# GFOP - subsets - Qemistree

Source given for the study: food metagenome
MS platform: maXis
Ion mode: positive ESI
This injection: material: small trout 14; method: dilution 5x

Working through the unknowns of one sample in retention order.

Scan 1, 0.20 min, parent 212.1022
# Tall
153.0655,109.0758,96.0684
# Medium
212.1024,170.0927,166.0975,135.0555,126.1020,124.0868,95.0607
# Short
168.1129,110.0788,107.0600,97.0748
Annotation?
Likely N-Acetyl-3-methylhistidine, CC(=O)NC(Cc1cncn1C)C(=O)O (C9H13N3O3, [M+H]+). Class: Carboxylic acids and derivatives. Estimated probability 0.78.
Peaks: m/z 212.1024 C9H14N3O3+ precursor; m/z 170.0927 C7H12N3O2+; m/z 168.1129 C8H14N3O+; m/z 166.0975 C8H12N3O+; m/z 153.0655 C7H9N2O2+ from *C(Cc1cncn1C)C(=O)O; m/z 135.0555 C7H7N2O+; m/z 126.1020 C6H12N3+; m/z 124.0868 C6H10N3+; m/z 109.0758 C6H9N2+; m/z 107.0600 C6H7N2+; m/z 95.0607 C5H7N2+ from *Cc1cncn1C
Possible structures for C9H13N3O3 [M+H]+ (probability): N-Acetyl-3-methylhistidine, CC(=O)NC(Cc1cncn1C)C(=O)O 78%; N-Acetyl-1-methyl-histidine, CC(=O)NC(Cc1cn(C)cn1)C(=O)O 3%; not listed 19%

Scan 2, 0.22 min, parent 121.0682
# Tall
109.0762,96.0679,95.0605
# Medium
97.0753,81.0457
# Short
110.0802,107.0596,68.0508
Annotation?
Formula: undetermined. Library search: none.

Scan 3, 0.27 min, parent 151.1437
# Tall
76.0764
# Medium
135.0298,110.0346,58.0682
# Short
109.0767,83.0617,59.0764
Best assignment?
Tentative composition C6H19N2O2+. This spectrum alone may not be enough to confirm it. Estimated probability 0.74.
Peaks: m/z 76.0764 C3H10NO+

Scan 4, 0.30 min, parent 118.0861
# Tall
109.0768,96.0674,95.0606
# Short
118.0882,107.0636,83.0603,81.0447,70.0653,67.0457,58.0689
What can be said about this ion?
Ion formula C5H12NO2+; adduct and structure open. A better scan would help confirm this. Some main peaks are unassigned, so the spectrum may be mixed.

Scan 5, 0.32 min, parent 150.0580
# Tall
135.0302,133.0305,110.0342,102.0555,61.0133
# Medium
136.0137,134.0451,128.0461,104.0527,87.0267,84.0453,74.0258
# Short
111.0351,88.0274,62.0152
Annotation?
Ion formula C5H12NO2S+; adduct and structure open. Some main peaks are unassigned, so the spectrum may be mixed.

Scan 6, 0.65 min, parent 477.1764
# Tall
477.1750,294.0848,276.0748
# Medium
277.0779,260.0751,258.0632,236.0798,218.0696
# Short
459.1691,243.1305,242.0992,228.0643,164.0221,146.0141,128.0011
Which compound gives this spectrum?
Candidate ion formulas, none certain: C23H24F3N4O4+ (score 0.27, explains 96%). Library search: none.

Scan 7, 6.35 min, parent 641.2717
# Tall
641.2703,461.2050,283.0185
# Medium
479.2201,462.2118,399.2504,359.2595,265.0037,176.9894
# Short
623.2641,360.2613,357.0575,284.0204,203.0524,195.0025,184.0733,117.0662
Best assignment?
Tentatively the lipid LPI 20:5 (C29H47O12P, [M+Na]+). Estimated probability 0.54.
Peaks: m/z 641.2703 C29H47NaO12P+ precursor; m/z 479.2201 C25H36O7P+; m/z 461.2050 C23H35NaO6P+; m/z 359.2595 C23H35O3+; m/z 283.0185 C6H13NaO9P+; m/z 203.0524 C6H12NaO6+; m/z 195.0025 C3H9NaO6P+

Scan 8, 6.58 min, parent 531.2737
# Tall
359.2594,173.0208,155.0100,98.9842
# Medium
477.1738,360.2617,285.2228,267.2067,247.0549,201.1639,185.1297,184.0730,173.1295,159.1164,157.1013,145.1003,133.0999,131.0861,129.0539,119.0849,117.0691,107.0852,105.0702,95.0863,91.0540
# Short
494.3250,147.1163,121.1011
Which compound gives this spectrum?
Tentatively the lipid LPG 20:5 (C26H43O9P, [M+H]+). Estimated probability 0.57.
Peaks: m/z 359.2594 C23H35O3+; m/z 285.2228 C20H29O+; m/z 267.2067 C13H32O3P+; m/z 201.1639 C15H21+; m/z 173.0208 C3H10O6P+; m/z 159.1164 C12H15+; m/z 157.1013 C12H13+; m/z 155.0100 C3H8O5P+; m/z 147.1163 C11H15+; m/z 145.1003 C11H13+; m/z 131.0861 C10H11+; m/z 129.0539 C6H9O3+; m/z 121.1011 C9H13+; m/z 119.0849 C9H11+; m/z 117.0691 C9H9+; m/z 107.0852 C8H11+; m/z 105.0702 C8H9+; m/z 98.9842 H4O4P+; m/z 95.0863 C7H11+; m/z 91.0540 C7H7+

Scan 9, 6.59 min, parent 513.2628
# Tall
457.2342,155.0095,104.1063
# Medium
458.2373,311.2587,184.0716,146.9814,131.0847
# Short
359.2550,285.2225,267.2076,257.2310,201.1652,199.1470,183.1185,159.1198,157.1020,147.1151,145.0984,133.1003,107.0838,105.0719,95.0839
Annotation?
Tentatively the lipid LPG 20:5 (C26H43O9P, [M+H-H2O]+). Another ion of the same compound would help confirm this. Estimated probability 0.52.
Peaks: m/z 457.2342 C23H38O7P+; m/z 311.2587 C19H35O3+; m/z 285.2225 C20H29O+; m/z 267.2076 C13H32O3P+; m/z 199.1470 C15H19+; m/z 157.1020 C12H13+; m/z 155.0095 C3H8O5P+; m/z 133.1003 C10H13+; m/z 131.0847 C10H11+

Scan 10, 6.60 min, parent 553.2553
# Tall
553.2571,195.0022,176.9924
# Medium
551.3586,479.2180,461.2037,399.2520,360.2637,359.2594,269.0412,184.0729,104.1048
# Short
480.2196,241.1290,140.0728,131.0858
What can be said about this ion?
Tentatively the lipid LPG 20:5 (C26H43O9P, [M+Na]+). Estimated probability 0.53.
Peaks: m/z 553.2571 C26H43NaO9P+ precursor; m/z 461.2037 C23H35NaO6P+; m/z 359.2594 C23H35O3+; m/z 195.0022 C3H9NaO6P+; m/z 176.9924 C3H7NaO5P+; m/z 131.0858 C10H11+

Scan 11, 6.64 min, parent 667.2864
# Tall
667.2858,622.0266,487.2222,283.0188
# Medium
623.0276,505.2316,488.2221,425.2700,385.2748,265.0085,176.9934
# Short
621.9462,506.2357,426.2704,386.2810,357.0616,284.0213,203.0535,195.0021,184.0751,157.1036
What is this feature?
Ion formula C31H49NaO12P+; adduct and structure open. Estimated probability 0.93.
Peaks: m/z 667.2858 C31H49NaO12P+ precursor; m/z 505.2316 C25H39NaO7P+; m/z 487.2222 C25H37NaO6P+; m/z 425.2700 C27H37O4+; m/z 385.2748 C25H37O3+; m/z 357.0616 C18H13O8+; m/z 283.0188 C6H13NaO9P+; m/z 265.0085 C6H11NaO8P+; m/z 195.0021 C3H9NaO6P+

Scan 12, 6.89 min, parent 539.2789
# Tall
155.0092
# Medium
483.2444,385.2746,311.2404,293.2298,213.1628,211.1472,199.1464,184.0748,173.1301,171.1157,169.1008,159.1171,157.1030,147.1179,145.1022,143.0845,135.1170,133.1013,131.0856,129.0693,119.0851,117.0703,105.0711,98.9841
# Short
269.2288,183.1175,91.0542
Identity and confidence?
Tentatively the lipid LPG 22:6 (C28H45O9P, [M+H-H2O]+). Another ion of the same compound would help confirm this. Estimated probability 0.54.
Peaks: m/z 385.2746 C25H37O3+; m/z 213.1628 C16H21+; m/z 211.1472 C16H19+; m/z 183.1175 C14H15+; m/z 171.1157 C13H15+; m/z 169.1008 C13H13+; m/z 159.1171 C12H15+; m/z 155.0092 C3H8O5P+; m/z 143.0845 C11H11+; m/z 135.1170 C10H15+; m/z 133.1013 C10H13+; m/z 131.0856 C10H11+; m/z 129.0693 C10H9+; m/z 119.0851 C9H11+; m/z 117.0703 C9H9+; m/z 98.9841 H4O4P+; m/z 91.0542 C7H7+

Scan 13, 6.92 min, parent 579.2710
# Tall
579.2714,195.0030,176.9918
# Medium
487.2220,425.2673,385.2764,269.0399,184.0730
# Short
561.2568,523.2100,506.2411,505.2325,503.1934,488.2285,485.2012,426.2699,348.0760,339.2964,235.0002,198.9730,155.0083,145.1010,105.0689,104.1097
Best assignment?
Mass differences fit H2O to 561.2568. Low-mass fragments fit 145.1010 C11H13+. Formula: undetermined. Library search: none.

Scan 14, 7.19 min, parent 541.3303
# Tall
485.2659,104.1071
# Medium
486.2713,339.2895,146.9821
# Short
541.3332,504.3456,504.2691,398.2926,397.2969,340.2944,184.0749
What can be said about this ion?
Mass differences fit C4H8 to 485.2659. Low-mass fragments fit 104.1071 C5H14NO+. Possible markers: 104.1071 (choline). Formula: undetermined. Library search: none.

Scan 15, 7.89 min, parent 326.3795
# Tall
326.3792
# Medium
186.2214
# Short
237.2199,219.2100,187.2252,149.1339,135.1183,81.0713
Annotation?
[M]+ of C22H48N; probably Didecyl-dimethylammonium, CCCCCCCCCC[N+](C)(C)CCCCCCCCCC or a near isomer. Class: Organonitrogen compounds. A better scan would help confirm this. Estimated probability 0.89.
Peaks: m/z 326.3792 C22H48N+ precursor; m/z 186.2214 C12H28N+
Possible structures for C22H48N [M]+ (probability): Didecyl-dimethylammonium, CCCCCCCCCC[N+](C)(C)CCCCCCCCCC 89%; not listed 11%

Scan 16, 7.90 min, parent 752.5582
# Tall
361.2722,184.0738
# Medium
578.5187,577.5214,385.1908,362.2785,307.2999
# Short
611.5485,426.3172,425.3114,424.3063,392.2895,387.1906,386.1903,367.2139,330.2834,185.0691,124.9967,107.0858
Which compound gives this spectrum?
Tentative composition C43H79NO7P+. Class: Glycerophospholipids. Estimated probability 0.56.
Peaks: m/z 392.2895 C20H43NO4P+; m/z 387.1906 C19H32O6P+; m/z 385.1908 C23H30O3P+; m/z 361.2722 C23H37O3+; m/z 307.2999 C21H39O+; m/z 107.0858 C8H11+

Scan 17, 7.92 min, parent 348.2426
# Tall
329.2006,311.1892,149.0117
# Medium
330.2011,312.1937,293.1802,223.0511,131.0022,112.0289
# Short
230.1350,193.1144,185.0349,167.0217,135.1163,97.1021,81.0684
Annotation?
Low-mass fragments fit 135.1163 C10H15+, 97.1021 C7H13+. Formula: undetermined. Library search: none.

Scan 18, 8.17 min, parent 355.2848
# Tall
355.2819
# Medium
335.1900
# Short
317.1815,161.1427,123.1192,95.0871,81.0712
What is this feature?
Ion formula C21H39O4+; adduct and structure open. A better scan would help confirm this.

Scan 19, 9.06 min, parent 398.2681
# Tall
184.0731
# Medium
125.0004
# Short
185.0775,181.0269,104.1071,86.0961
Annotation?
Low-mass fragments fit 104.1071 C5H14NO+, 86.0961 C5H12N+. Candidate ion formulas, none certain: C18H41NO6P+ (score 0.34, explains 90%). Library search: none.
